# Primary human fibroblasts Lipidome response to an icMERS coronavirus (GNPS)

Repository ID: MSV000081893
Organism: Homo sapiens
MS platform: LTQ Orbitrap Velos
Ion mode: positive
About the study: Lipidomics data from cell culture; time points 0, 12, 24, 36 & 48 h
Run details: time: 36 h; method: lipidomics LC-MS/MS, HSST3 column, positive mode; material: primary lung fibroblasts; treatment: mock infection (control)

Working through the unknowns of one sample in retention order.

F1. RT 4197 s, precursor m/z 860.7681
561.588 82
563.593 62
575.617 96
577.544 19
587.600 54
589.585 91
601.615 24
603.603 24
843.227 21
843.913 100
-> Ion formula probably C54H102NO6+. A better scan would help confirm this.

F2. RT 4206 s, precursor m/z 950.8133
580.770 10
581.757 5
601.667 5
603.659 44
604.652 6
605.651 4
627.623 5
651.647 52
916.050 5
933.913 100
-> Ion formula probably C61H108NO6+. A better scan would help confirm this. Some main peaks are unassigned, so the spectrum may be mixed.

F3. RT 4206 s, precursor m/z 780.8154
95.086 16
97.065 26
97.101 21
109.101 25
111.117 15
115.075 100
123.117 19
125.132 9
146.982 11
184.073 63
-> Fragments with one fitting formula: 125.132 C9H17+, 123.117 C9H15+, 111.117 C8H15+, 109.101 C8H13+, 97.101 C7H13+, 95.086 C7H11+. No formula scored well. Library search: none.

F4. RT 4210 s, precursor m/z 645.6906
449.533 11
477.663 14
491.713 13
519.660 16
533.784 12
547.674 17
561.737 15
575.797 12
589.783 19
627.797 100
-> Likely inorganic or metal-containing ion. Estimated probability 0.65.

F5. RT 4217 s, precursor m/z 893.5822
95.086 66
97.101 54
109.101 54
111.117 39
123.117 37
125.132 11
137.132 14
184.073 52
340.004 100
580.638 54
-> Fragments with one fitting formula: 137.132 C10H17+, 125.132 C9H17+, 123.117 C9H15+, 111.117 C8H15+, 109.101 C8H13+, 97.101 C7H13+, 95.086 C7H11+. No formula scored well. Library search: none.

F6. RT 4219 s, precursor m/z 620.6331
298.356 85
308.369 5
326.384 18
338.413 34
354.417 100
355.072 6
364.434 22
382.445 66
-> Composition C41H82NO2+; not identified further. A better scan would help confirm this. Some main peaks are unassigned, so the spectrum may be mixed.

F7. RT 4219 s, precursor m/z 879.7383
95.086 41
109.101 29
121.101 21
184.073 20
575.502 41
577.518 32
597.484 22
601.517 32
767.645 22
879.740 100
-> Fragments with one fitting formula: 121.101 C9H13+, 109.101 C8H13+, 95.086 C7H11+. No formula scored well. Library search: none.

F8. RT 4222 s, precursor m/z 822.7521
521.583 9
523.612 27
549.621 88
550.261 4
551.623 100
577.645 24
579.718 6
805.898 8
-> Composition C51H100NO6+; not identified further. A better scan would help confirm this.

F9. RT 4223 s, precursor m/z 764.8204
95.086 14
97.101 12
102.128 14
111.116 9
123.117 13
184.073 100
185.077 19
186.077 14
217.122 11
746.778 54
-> Fragments with one fitting formula: 123.117 C9H15+, 102.128 C6H16N+, 97.101 C7H13+, 95.086 C7H11+. No formula scored well. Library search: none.

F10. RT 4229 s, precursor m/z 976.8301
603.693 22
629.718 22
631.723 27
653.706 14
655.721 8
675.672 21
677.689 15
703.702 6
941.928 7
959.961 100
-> Ion formula probably C63H110NO6+.

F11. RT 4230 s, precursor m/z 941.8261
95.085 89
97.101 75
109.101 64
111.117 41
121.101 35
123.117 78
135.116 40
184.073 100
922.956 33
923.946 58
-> Fragments with one fitting formula: 135.116 C10H15+, 123.117 C9H15+, 121.101 C9H13+, 111.117 C8H15+, 109.101 C8H13+, 97.101 C7H13+, 95.085 C7H11+. No formula scored well. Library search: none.

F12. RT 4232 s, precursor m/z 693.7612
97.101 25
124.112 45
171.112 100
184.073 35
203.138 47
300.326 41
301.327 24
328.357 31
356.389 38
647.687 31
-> Fragments with one fitting formula: 124.112 C8H14N+, 97.101 C7H13+. No formula scored well. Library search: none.

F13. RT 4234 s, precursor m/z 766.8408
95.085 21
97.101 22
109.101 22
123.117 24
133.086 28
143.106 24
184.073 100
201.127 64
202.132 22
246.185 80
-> Fragments with one fitting formula: 123.117 C9H15+, 109.101 C8H13+, 97.101 C7H13+, 95.085 C7H11+. No formula scored well. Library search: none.

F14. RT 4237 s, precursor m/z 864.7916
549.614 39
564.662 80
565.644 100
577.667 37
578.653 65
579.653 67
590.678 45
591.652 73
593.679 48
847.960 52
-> Ion formula probably C54H104NO6+. The selected precursor is its M+2 isotope peak.

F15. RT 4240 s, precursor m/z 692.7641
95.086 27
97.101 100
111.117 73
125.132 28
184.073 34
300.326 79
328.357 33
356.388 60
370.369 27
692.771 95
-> Likely inorganic or metal-containing ion. A better scan would help confirm this. Estimated probability 0.76.

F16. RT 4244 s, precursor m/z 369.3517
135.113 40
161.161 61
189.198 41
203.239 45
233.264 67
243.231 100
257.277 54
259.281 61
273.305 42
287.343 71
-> Composition C27H45+; not identified further. A better scan would help confirm this. Some main peaks are unassigned, so the spectrum may be mixed.

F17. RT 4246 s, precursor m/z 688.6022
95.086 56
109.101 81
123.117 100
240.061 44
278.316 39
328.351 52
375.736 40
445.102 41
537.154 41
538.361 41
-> Ion formula probably C47H78NO2+.

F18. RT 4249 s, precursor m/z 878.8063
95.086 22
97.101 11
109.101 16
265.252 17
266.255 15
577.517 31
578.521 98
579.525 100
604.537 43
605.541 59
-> Fragments with one fitting formula: 109.101 C8H13+, 97.101 C7H13+, 95.086 C7H11+. No formula scored well. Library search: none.

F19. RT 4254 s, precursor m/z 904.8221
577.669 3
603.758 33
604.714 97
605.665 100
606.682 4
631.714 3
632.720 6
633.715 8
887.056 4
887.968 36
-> Ion formula probably C57H108NO6+. The selected precursor is its M+2 isotope peak.

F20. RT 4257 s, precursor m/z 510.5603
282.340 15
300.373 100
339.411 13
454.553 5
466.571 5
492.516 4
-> Composition C34H72NO+; not identified further. A better scan would help confirm this.

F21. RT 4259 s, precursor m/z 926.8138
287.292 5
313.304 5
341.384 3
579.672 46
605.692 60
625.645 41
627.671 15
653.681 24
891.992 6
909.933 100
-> Ion formula probably C59H108NO6+.

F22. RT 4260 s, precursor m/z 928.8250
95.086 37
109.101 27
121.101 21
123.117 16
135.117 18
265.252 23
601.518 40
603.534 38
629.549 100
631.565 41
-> Ion formula probably C59H110NO6+.
Peak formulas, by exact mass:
  m/z 95.086 C7H11+
  m/z 109.101 C8H13+
  m/z 121.101 C9H13+
  m/z 123.117 C9H15+
  m/z 135.117 C10H15+
  m/z 265.252 C18H33O+
  m/z 601.518 C39H69O4+
  m/z 603.534 C39H71O4+
  m/z 629.549 C41H73O4+
  m/z 631.565 C41H75O4+

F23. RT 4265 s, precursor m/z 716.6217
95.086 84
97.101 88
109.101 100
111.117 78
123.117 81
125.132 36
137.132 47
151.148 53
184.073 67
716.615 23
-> Fragments with one fitting formula: 151.148 C11H19+, 137.132 C10H17+, 125.132 C9H17+, 123.117 C9H15+, 111.117 C8H15+, 109.101 C8H13+, 97.101 C7H13+, 95.086 C7H11+. Tentative formulas, best first: C45H82NO5+ (score 0.22, explains 70%). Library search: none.

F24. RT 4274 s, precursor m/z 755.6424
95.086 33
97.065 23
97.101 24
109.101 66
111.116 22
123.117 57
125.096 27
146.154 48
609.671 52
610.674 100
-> Fragments with one fitting formula: 146.154 C8H20NO+, 123.117 C9H15+, 111.116 C8H15+, 109.101 C8H13+, 97.101 C7H13+, 95.086 C7H11+. No formula scored well. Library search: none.

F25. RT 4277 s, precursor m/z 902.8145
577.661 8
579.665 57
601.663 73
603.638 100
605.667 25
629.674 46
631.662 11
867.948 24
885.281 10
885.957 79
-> Composition C57H108NO6+; not identified further.

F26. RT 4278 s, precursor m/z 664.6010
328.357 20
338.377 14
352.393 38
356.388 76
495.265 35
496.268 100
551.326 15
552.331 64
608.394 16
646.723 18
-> Ion formula probably C45H78NO2+. A better scan would help confirm this.

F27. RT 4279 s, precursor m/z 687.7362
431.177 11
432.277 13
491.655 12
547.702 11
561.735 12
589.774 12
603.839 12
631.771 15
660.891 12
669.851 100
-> Likely inorganic or metal-containing ion. Estimated probability 0.65.

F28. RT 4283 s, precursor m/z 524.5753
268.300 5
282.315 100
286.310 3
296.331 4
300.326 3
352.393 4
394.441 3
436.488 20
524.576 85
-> Ion C35H74NO+, likely [M]+ of C35H74NO; structure open. Likely class: Organonitrogen compounds. Estimated probability 0.76.
Peak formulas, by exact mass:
  m/z 268.300 C18H38N+
  m/z 282.315 C19H40N+
  m/z 296.331 C20H42N+
  m/z 436.488 C30H62N+ (C5H12O lost)
  m/z 524.576 C35H74NO+ precursor

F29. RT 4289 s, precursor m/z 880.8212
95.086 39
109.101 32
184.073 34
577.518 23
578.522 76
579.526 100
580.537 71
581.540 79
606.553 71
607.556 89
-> Fragments with one fitting formula: 109.101 C8H13+, 95.086 C7H11+. No formula scored well. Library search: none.

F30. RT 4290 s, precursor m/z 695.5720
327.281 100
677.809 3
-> Composition C47H76NaO2+; not identified further. A better scan would help confirm this. Some main peaks are unassigned, so the spectrum may be mixed.

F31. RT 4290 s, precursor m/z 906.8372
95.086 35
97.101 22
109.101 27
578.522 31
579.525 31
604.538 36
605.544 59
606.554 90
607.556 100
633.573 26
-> Fragments with one fitting formula: 109.101 C8H13+, 97.101 C7H13+, 95.086 C7H11+. No formula scored well. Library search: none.

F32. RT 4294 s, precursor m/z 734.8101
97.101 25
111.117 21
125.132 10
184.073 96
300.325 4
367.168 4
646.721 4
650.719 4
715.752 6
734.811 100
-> Fragments with one fitting formula: 125.132 C9H17+, 111.117 C8H15+, 97.101 C7H13+. No formula scored well. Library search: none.

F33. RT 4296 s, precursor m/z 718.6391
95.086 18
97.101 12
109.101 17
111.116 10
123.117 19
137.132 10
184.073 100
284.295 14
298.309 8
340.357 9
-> Fragments with one fitting formula: 137.132 C10H17+, 123.117 C9H15+, 111.116 C8H15+, 109.101 C8H13+, 97.101 C7H13+, 95.086 C7H11+. No formula scored well. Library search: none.

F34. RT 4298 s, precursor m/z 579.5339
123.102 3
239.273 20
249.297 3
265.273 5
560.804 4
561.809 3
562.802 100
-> Composition C37H71O4+; not identified further. A better scan would help confirm this.
